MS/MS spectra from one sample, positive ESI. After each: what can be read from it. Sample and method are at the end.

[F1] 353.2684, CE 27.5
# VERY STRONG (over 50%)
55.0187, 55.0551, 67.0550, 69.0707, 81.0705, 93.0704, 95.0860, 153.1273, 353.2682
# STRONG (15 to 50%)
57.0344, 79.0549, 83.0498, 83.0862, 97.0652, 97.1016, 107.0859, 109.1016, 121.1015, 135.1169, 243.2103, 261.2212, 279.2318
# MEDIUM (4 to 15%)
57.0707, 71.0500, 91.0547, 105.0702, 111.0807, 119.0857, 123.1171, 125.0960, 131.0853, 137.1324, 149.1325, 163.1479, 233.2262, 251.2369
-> Peaks explained: 153.1273 C10H17O+, 95.0860 C7H11+, 93.0704 C7H9+, 81.0705 C6H9+, 69.0707 C5H9+, 67.0550 C5H7+. A weak lead: MG 18:2;O, C21H38O5, [M+H-H2O]+.

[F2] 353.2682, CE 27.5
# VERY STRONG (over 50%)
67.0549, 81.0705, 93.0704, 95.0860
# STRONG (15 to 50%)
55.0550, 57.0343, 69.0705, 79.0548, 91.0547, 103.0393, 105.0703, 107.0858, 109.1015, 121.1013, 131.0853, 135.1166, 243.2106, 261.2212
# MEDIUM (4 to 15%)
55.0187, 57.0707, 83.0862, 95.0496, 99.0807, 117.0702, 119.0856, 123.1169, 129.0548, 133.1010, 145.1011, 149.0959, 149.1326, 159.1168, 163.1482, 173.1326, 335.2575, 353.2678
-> Assigned ions: 95.0860 C7H11+, 93.0704 C7H9+, 81.0705 C6H9+, 67.0549 C5H7+. A weak lead: MG 18:3, C21H36O4, [M+H]+.

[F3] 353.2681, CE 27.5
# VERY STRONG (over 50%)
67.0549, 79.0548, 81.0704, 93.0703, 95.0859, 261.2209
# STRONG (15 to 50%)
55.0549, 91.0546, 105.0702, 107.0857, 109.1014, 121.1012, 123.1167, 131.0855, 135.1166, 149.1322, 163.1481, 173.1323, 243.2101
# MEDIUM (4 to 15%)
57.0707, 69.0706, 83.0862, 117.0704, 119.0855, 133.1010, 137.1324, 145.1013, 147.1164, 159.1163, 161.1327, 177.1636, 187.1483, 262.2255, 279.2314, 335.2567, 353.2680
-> Main product ions: 261.2209 C18H29O+, 95.0859 C7H11+, 93.0703 C7H9+, 81.0704 C6H9+, 79.0548 C6H7+, 67.0549 C5H7+. A weak lead: MG 18:3, C21H36O4, [M+H]+.

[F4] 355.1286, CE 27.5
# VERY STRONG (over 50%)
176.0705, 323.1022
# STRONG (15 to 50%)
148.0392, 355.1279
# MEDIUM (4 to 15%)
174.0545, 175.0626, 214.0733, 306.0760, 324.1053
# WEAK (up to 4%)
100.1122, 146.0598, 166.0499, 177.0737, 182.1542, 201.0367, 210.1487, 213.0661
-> Precursor loses CH4O to 323.1022. Assigned ions: 323.1022 C18H15N2O4+, 176.0705 C10H10NO2+, 148.0392 C8H6NO2+. Ion formula probably C19H19N2O5+.

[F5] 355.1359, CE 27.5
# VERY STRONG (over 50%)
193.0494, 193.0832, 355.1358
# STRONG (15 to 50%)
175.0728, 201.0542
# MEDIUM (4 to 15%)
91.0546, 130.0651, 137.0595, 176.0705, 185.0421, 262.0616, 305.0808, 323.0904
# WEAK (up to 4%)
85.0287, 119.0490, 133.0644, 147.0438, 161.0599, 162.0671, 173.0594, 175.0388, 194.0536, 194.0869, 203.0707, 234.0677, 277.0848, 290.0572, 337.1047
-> Precursor loses C6H10O5 to 193.0832, C6H12O6 to 175.0728. By mass alone: 130.0651 C9H8N+.

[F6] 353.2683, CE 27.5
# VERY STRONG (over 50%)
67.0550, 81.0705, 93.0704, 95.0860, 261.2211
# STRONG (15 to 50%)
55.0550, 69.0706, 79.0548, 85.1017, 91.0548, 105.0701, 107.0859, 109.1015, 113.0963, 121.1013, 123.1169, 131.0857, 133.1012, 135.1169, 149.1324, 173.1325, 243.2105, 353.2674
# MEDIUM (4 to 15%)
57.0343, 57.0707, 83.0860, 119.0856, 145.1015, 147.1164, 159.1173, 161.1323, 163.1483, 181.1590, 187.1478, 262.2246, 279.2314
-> Peaks explained: 261.2211 C18H29O+, 81.0705 C6H9+, 67.0550 C5H7+. A weak lead: MG 18:3, C21H36O4, [M+H]+.

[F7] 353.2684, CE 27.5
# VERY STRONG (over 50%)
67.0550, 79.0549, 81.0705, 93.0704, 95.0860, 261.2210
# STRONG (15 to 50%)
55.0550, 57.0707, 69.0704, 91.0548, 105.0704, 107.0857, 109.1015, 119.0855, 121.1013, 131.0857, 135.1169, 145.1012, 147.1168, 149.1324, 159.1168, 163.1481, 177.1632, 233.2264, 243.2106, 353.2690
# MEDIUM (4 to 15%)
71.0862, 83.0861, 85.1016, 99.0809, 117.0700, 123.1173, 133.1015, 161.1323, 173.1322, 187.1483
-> Peaks explained: 95.0860 C7H11+, 93.0704 C7H9+, 81.0705 C6H9+, 67.0550 C5H7+. A weak lead: MG 18:3, C21H36O4, [M+H]+.

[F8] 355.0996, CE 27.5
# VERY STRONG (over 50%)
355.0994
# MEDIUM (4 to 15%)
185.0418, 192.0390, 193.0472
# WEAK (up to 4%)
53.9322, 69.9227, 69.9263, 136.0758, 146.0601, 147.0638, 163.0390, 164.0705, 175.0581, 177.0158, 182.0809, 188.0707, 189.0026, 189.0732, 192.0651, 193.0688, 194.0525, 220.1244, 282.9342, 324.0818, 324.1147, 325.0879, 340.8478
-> Precursor loses C6H10O5 to 193.0472. Main product ions: 193.0472 C8H10NaO4+, 189.0732 C6H14NaO5+, 185.0418 C6H10NaO5+, 177.0158 C7H6NaO4+, 175.0581 C5H12NaO5+, 163.0390 C9H7O3+. Tentatively Leonuriside A, COc1cc(O)cc(OC)c1OC1OC(CO)C(O)C(O)C1O or a related isomer (C14H20O9, [M+Na]+).
Structure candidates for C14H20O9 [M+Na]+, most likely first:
  Leonuriside A, COc1cc(O)cc(OC)c1OC1OC(CO)C(O)C(O)C1O 0.31
  Koaburaside, COc1cc(OC2OC(CO)C(O)C(O)C2O)cc(OC)c1O 0.16
  none of these 0.53

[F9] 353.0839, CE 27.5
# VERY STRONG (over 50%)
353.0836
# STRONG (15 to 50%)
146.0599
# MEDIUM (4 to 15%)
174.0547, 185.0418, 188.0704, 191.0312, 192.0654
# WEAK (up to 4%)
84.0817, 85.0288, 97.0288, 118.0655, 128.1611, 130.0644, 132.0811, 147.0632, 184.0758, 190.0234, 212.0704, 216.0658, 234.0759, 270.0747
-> Precursor loses C6H10O5 to 191.0312.

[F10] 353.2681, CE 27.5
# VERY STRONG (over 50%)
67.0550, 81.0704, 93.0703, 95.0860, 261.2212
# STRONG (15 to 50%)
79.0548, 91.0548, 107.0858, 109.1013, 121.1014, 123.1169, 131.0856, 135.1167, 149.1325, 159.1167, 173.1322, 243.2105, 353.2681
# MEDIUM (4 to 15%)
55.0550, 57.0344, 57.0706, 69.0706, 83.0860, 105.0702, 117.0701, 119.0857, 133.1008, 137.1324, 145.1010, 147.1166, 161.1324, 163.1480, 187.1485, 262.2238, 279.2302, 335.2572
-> Fragments: 261.2212 C18H29O+, 95.0860 C7H11+, 93.0703 C7H9+, 81.0704 C6H9+, 79.0548 C6H7+, 67.0550 C5H7+. A weak lead: MG 18:3, C21H36O4, [M+H]+.

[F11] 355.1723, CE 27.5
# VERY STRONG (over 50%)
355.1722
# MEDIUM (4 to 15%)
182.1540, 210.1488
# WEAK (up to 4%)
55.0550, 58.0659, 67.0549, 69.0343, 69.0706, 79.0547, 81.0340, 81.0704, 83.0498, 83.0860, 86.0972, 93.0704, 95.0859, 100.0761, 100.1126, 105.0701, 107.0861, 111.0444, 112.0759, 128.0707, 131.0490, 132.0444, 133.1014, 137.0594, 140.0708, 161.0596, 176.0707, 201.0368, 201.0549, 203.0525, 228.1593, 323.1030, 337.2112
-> By mass alone: 111.0444 C6H7O2+, 100.1126 C6H14N+, 100.0761 C5H10NO+, 58.0659 C3H8N+, 55.0550 C4H7+.

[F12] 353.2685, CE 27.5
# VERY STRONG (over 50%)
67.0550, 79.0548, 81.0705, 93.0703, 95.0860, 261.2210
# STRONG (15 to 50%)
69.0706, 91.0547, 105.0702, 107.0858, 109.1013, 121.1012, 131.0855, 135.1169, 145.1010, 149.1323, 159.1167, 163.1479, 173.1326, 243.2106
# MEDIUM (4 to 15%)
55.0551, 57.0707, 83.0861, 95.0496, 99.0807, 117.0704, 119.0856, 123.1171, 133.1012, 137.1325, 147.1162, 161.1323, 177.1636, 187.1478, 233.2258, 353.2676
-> Main product ions: 81.0705 C6H9+, 67.0550 C5H7+. A weak lead: MG 18:3, C21H36O4, [M+H]+.

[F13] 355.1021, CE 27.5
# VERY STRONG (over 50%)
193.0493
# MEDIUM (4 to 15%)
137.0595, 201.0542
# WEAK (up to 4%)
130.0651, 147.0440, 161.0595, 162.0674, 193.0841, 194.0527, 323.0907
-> Precursor loses C6H10O5 to 193.0493. Assigned ions: 201.0542 C12H9O3+, 193.0493 C10H9O4+, 137.0595 C8H9O2+. Tentatively Scopolin, COc1cc2ccc(=O)oc2cc1OC1OC(CO)C(O)C(O)C1O or a related isomer (C16H18O9, [M+H]+). Class: Coumarins and derivatives.
Structure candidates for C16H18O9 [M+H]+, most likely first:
  Scopolin, COc1cc2ccc(=O)oc2cc1OC1OC(CO)C(O)C(O)C1O 0.61
  Magnolioside, COc1cc2oc(=O)ccc2cc1OC1OC(CO)C(O)C(O)C1O 0.05
  none of these 0.34

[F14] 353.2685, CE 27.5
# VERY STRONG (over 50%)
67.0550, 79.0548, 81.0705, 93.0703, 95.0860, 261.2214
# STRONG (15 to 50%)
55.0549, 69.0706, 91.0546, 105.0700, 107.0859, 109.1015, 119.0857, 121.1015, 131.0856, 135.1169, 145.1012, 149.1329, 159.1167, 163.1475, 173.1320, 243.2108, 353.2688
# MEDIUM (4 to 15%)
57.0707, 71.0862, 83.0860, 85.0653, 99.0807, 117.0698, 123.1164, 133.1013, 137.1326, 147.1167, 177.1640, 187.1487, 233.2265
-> Main product ions: 95.0860 C7H11+, 93.0703 C7H9+, 81.0705 C6H9+, 67.0550 C5H7+. A weak lead: MG 18:3, C21H36O4, [M+H]+.

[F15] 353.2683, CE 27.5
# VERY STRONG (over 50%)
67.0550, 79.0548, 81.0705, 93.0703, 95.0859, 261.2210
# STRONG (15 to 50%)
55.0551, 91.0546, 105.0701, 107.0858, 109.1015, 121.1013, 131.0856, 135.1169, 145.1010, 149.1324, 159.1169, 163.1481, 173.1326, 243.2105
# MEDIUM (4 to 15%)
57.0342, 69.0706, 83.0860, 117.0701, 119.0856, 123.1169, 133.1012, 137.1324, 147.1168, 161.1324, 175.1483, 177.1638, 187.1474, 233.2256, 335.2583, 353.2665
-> Fragment formulas: 81.0705 C6H9+, 67.0550 C5H7+. A weak lead: MG 18:3, C21H36O4, [M+H]+.

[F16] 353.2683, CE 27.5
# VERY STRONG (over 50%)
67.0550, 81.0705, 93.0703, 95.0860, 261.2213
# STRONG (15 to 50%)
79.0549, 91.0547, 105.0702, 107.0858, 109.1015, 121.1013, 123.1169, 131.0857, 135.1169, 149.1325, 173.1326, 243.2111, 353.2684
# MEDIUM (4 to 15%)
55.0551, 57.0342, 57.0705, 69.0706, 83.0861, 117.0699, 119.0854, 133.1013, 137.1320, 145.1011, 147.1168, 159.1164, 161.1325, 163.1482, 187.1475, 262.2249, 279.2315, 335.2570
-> Fragments: 261.2213 C18H29O+, 95.0860 C7H11+, 81.0705 C6H9+, 67.0550 C5H7+. A weak lead: MG 18:3, C21H36O4, [M+H]+.

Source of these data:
Source given for the study: Clematis chinensis
MS platform: Q Exactive
Data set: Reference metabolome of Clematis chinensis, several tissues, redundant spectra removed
